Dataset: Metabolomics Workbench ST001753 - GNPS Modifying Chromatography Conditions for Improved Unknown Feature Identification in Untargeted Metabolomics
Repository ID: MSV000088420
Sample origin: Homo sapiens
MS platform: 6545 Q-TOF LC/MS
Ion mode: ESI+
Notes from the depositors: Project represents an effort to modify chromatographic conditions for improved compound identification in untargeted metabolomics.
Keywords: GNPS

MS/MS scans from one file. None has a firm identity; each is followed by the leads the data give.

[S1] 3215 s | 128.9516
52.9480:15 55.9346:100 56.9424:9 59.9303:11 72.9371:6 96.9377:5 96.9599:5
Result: Likely inorganic or metal-containing ion. Confidence 0.80.

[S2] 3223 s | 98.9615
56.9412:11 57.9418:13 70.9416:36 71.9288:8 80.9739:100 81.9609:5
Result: Likely inorganic or metal-containing ion. Confidence 0.80.

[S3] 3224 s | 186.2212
41.0383:6[C3H5+] 57.0700:46[C4H9+] 72.0815:7[C4H10N+] 72.9352:3 74.0961:27[C4H12N+] 86.9348:3 110.9019:5 113.9616:7 130.1211:4 130.1594:66[C8H20N+ (C4H8 lost)] 144.8671:5 186.2205:100[precursor]
Result: Best ion formula, uncertain: C12H28N+. This spectrum alone may not be enough to confirm it. Confidence 0.66.

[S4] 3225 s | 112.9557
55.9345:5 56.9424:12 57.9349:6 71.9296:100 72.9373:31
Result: Likely inorganic or metal-containing ion. Confidence 0.80.

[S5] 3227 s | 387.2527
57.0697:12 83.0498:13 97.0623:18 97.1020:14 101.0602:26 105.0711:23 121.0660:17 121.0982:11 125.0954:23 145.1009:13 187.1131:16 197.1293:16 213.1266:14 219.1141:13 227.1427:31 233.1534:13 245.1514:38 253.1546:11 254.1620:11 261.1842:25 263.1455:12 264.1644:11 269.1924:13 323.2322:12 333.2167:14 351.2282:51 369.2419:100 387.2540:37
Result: Ion C24H35O4+, likely [M+H]+ of C24H34O4; structure open.

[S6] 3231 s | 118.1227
44.0501:29[C2H6N+ (C4H10O lost)] 45.0339:8[C2H5O+ (C4H11N lost)] 58.0655:69[C3H8N+ (C3H8O lost)] 59.0732:100 71.9297:5 72.0810:22[C4H10N+ (C2H6O lost)] 72.9367:6 74.0965:10[C4H12N+ (C2H4O lost)] 100.1118:18[C6H14N+ (H2O lost)] 118.1220:8[precursor]
Result: [M+H]+ of C6H15NO, probably N,N-Diethylethanolamine, CCN(CC)CCO. Class: Organonitrogen compounds. Confidence 0.79.
Ranked candidates for C6H15NO [M+H]+: N,N-Diethylethanolamine, CCN(CC)CCO 0.79 | none of these 0.21

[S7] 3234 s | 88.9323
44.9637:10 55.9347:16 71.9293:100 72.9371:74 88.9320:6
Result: Likely inorganic or metal-containing ion. Confidence 0.80.

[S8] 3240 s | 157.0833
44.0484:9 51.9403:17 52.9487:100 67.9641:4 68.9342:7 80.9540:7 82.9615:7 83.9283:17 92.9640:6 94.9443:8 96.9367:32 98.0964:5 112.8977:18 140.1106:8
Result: Likely inorganic or metal-containing ion. Confidence 0.80.

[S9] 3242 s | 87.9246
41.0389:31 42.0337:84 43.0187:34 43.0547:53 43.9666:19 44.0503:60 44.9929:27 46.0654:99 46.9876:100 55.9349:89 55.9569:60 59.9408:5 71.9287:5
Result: Formula: undetermined. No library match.

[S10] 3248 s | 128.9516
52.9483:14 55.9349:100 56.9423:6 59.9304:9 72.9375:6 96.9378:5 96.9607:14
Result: Likely inorganic or metal-containing ion. Confidence 0.80.

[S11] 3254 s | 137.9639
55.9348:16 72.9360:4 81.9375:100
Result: Likely inorganic or metal-containing ion. Confidence 0.80.

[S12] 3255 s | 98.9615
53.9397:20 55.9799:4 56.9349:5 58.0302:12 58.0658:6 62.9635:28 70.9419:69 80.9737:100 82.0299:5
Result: Likely inorganic or metal-containing ion. Confidence 0.80.

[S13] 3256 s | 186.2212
41.0392:16[C3H5+] 43.0544:2[C3H7+] 51.9409:5 57.0707:31[C4H9+] 70.9511:3 74.0970:24[C4H12N+] 75.1012:3 78.0440:4 124.9652:4 128.1409:2 130.1589:59[C8H20N+ (C4H8 lost)] 138.9791:5 156.8903:3 186.2207:100[precursor]
Result: Best ion formula, uncertain: C12H28N+. This spectrum alone may not be enough to confirm it. Confidence 0.84.

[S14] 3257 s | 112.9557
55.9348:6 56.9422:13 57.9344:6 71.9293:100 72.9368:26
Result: Likely inorganic or metal-containing ion. Confidence 0.80.

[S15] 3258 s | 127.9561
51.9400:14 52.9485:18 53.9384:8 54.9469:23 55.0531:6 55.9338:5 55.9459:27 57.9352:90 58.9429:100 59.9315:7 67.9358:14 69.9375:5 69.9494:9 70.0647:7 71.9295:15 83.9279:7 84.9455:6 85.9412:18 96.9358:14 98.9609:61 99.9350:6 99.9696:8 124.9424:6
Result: Likely inorganic or metal-containing ion. Confidence 0.80.

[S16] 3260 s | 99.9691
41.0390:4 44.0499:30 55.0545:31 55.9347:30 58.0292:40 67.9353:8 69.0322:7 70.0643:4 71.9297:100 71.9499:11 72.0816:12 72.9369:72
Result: Formula: undetermined. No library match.

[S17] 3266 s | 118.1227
44.0500:33[C2H6N+ (C4H10O lost)] 45.0342:16[C2H5O+ (C4H11N lost)] 46.0658:7[C2H8N+ (C4H8O lost)] 58.0655:73[C3H8N+ (C3H8O lost)] 59.0733:100 71.9291:8 72.0812:20[C4H10N+ (C2H6O lost)] 72.9372:13 74.0970:11[C4H12N+ (C2H4O lost)] 100.1121:21[C6H14N+ (H2O lost)] 118.1218:14[precursor]
Result: [M+H]+ of C6H15NO, probably N,N-Diethylethanolamine, CCN(CC)CCO. Confidence 0.79.
Ranked candidates for C6H15NO [M+H]+: N,N-Diethylethanolamine, CCN(CC)CCO 0.79 | none of these 0.21

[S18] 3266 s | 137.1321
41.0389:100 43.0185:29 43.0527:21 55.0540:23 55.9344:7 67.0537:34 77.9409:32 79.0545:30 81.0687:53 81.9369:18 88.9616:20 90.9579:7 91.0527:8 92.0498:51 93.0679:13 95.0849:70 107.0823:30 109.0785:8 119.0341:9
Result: Ion formula C10H17+; adduct and structure open.

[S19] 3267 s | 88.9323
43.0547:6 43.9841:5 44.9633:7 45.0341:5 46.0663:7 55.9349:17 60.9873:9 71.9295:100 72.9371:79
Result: Likely inorganic or metal-containing ion. Confidence 0.80.
